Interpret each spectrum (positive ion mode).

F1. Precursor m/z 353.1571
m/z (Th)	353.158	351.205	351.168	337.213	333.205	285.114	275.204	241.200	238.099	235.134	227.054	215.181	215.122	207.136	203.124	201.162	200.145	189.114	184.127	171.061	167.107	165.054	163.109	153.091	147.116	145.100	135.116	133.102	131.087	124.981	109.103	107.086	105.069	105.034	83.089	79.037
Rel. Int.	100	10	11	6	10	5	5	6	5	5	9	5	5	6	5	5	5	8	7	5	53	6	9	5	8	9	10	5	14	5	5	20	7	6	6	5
Best ion formula, uncertain: C16H26NaO7+. Confidence 0.68. Elutes at 240 s.
Peak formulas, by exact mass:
  105.034 = C7H5O+
  105.069 = C8H9+
  107.086 = C8H11+
  133.102 = C10H13+
  135.116 = C10H15+
  147.116 = C11H15+
  153.091 = C9H13O2+
  163.109 = C9H16NaO+
  165.054 = C9H9O3+
  167.107 = C10H15O2+
  353.158 = precursor

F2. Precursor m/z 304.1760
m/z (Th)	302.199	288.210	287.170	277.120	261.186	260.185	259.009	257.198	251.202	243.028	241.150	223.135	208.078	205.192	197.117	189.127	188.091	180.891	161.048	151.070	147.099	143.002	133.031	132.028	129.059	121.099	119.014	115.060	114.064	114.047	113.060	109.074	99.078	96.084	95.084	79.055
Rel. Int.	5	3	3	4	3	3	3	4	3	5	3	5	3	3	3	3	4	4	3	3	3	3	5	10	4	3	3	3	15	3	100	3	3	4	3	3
Best ion formula, uncertain: C14H26NO6+. Confidence 0.86. Elutes at 241 s.
Ranked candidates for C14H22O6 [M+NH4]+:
  C=C(C)C(=O)OCCOCCOCCOC(=O)C(=C)C, p=0.30
  none of these, p=0.70
Peak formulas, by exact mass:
  113.060 = C6H9O2+
  132.028 = C4H6NO4+
  188.091 = C8H14NO4+

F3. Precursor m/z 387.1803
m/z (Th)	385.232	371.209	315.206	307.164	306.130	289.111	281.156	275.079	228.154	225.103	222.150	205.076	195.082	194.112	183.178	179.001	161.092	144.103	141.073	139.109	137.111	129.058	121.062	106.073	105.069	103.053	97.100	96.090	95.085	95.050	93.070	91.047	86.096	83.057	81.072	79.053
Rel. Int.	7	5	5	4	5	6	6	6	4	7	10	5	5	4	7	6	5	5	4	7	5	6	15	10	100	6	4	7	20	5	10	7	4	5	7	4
[M+H]+ of C22H26O6; best candidate, uncertain: Cc1ccc(C2OC3COC(c4ccc(C)cc4)OC3C(C(O)CO)O2)cc1. Confidence 0.68. Elutes at 241 s.
Ranked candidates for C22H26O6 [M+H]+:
  Cc1ccc(C2OC3COC(c4ccc(C)cc4)OC3C(C(O)CO)O2)cc1, p=0.68
  Cc1cccc(C2OC3COC(c4cccc(C)c4)OC3C(C(O)CO)O2)c1, p=0.04
  none of these, p=0.28
Peak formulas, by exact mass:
  79.053 = C6H7+
  93.070 = C7H9+
  95.050 = C6H7O+
  95.085 = C7H11+
  105.069 = C8H9+

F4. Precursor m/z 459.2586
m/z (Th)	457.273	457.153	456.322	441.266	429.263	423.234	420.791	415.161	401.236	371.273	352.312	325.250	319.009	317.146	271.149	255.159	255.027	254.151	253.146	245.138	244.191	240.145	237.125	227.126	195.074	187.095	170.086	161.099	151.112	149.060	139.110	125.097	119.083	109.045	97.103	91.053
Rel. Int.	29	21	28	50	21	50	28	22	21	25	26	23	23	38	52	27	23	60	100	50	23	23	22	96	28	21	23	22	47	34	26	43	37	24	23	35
By mass alone: 151.112 C10H15O+. Elutes at 242 s.

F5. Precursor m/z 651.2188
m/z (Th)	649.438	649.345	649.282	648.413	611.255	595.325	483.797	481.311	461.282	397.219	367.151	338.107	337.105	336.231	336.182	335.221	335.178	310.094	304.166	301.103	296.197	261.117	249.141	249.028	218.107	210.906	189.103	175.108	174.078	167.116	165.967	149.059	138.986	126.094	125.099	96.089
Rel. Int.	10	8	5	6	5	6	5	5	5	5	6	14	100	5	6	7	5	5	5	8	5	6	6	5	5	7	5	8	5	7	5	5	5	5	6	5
Best ion formula, uncertain: C36H36NaO10+. A better scan would help confirm this. Elutes at 242 s.

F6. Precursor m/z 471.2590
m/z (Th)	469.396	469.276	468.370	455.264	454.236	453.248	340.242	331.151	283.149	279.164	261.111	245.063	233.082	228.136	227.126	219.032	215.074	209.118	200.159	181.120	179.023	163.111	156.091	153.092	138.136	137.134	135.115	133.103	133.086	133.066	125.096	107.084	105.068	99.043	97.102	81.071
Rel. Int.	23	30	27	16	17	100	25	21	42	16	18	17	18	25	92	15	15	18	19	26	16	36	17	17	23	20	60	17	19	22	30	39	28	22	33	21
Best ion formula, uncertain: C24H39O9+. Elutes at 243 s.

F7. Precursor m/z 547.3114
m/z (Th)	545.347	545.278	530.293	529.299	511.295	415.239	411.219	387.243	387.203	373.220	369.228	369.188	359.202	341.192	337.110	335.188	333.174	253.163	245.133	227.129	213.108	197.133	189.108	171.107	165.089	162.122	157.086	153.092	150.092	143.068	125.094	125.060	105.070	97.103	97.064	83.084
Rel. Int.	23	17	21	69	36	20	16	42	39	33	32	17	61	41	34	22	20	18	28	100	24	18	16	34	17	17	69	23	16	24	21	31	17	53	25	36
Losses from the precursor: H2O to 529.299. By mass alone: 157.086 C8H13O3+, 150.092 C9H12NO+, 105.070 C8H9+, 97.064 C6H9O+. Elutes at 244 s.

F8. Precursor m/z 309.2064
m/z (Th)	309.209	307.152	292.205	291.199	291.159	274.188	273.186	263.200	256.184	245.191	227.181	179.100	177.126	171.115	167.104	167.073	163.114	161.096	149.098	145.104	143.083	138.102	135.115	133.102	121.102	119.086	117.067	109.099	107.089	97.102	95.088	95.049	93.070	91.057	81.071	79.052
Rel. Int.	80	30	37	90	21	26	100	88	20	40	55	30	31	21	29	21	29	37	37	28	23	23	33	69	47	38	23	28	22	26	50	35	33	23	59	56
Losses from the precursor: CH2O2 to 263.200. By mass alone: 95.049 C6H7O+. Elutes at 245 s.

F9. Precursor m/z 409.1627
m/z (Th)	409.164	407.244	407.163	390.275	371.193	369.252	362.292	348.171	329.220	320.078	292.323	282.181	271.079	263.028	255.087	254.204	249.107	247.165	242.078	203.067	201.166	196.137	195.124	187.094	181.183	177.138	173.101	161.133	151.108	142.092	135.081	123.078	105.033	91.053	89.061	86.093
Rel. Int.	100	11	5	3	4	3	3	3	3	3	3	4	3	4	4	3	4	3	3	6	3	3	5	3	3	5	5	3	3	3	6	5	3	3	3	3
Best ion formula, uncertain: C22H26NaO6+. Elutes at 248 s.

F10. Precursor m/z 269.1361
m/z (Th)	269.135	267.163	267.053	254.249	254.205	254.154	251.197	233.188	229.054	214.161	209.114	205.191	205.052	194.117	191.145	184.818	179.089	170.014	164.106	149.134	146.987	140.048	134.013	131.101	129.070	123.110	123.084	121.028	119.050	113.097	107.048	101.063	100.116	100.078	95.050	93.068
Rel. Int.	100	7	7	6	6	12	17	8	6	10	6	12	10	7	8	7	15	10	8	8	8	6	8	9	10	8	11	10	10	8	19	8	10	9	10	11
Best ion formula, uncertain: C12H22NaO5+. Another ion of the same compound would help confirm this. Elutes at 248 s.

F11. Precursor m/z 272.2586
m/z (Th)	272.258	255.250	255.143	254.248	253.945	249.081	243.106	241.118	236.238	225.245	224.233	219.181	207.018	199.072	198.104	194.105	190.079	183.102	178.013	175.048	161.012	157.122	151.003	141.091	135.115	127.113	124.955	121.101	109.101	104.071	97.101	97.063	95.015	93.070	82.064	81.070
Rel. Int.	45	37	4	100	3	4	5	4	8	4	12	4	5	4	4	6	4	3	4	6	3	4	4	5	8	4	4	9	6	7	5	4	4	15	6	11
Likely formula C16H33NO2 ([M+H]+, ion C16H34NO2+). Confidence 0.83. Elutes at 248 s.
Peak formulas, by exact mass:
  81.070 = C6H9+
  82.064 = C5H8N+
  93.070 = C7H9+
  97.101 = C7H13+
  104.071 = C4H10NO2+
  109.101 = C8H13+
  121.101 = C9H13+
  141.091 = C8H13O2+
  254.248 = C16H32NO+ loss of H2O
  272.258 = precursor

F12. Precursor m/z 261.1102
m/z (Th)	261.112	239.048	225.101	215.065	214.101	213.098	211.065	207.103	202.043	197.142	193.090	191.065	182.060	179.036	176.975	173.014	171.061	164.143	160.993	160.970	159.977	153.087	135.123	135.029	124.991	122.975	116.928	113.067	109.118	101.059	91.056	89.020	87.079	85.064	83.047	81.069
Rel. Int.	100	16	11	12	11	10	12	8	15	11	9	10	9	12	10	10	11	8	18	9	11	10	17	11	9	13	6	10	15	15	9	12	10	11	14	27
By mass alone: 85.064 C5H9O+. Elutes at 248 s.

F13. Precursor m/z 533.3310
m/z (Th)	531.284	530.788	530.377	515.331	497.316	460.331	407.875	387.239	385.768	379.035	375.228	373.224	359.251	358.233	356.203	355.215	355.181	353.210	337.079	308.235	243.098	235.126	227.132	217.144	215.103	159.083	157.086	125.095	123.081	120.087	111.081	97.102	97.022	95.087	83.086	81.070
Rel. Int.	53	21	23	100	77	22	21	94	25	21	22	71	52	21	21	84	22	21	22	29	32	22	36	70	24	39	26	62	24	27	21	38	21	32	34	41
By mass alone: 157.086 C8H13O3+, 111.081 C7H11O+. Elutes at 249 s.

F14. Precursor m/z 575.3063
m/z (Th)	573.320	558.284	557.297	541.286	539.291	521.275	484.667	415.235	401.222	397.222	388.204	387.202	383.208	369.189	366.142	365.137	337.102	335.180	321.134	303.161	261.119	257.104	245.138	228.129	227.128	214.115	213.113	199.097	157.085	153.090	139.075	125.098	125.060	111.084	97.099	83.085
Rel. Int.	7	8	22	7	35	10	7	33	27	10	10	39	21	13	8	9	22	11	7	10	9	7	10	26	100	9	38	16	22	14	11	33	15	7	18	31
Best ion formula, uncertain: C28H47O12+. Elutes at 250 s.
Peak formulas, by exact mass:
  83.085 = C6H11+
  125.060 = C7H9O2+
  139.075 = C8H11O2+
  153.090 = C9H13O2+
  157.085 = C8H13O3+
  199.097 = C10H15O4+
  213.113 = C11H17O4+
  227.128 = C12H19O4+
  245.138 = C12H21O5+
  387.202 = C19H31O8+
  397.222 = C21H33O7+
  521.275 = C28H41O9+ loss of 3 H2O

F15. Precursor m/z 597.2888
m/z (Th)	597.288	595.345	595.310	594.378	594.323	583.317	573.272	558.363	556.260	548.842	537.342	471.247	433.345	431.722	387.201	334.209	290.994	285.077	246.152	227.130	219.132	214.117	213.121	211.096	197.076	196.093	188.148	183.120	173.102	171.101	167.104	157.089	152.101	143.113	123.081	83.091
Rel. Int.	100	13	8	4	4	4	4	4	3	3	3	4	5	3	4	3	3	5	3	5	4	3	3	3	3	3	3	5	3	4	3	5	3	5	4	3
Composition C28H46NaO12+; not identified further. Another ion of the same compound would help confirm this. Elutes at 250 s.

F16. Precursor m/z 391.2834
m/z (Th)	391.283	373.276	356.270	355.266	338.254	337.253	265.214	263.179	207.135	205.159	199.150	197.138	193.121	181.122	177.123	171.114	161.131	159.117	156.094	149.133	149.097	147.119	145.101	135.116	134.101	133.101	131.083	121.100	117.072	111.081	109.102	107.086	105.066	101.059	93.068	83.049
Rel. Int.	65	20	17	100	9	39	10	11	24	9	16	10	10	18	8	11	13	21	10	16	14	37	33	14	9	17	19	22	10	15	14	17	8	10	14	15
Composition C24H39O4+; not identified further. A better scan would help confirm this. Elutes at 254 s.

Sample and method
Organism: Homo sapiens
Instrument: maXis
Study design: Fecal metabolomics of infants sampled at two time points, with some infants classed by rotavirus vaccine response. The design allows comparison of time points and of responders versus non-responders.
Extract: ethanol extraction
Material: stool
Recent antibiotic use: <1 month
Title: CMI - UVA Fecal Metabolomics 10.11.2018
